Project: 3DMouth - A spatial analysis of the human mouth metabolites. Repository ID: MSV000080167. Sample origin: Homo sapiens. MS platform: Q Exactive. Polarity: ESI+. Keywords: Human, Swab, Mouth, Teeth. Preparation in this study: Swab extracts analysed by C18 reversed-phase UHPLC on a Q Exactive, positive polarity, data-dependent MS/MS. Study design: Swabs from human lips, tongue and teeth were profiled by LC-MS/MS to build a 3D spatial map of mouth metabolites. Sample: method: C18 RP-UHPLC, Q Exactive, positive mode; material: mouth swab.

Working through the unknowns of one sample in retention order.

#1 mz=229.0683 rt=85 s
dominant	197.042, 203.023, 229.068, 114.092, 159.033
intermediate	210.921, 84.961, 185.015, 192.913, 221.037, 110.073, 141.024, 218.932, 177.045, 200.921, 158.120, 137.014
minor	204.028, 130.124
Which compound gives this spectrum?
Best ion formula, uncertain: C8H14NaO6+.

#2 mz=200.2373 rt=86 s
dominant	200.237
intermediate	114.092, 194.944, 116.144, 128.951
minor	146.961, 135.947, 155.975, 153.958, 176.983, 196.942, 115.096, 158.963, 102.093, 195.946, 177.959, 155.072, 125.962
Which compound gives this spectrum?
Best ion formula, uncertain: C13H30N+. A better scan would help confirm this.

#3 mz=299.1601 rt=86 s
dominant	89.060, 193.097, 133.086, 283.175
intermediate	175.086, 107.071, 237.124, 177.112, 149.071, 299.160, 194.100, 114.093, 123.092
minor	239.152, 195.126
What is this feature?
Small ions: 123.092 C7H11N2+, 114.093 C6H12NO+, 107.071 C4H11O3+, 89.060 C4H9O2+. Possible markers: 89.060 (polyethylene glycol unit). Tentative formulas, best first: C14H23N2O5+ (score 0.19, explains 75%). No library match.
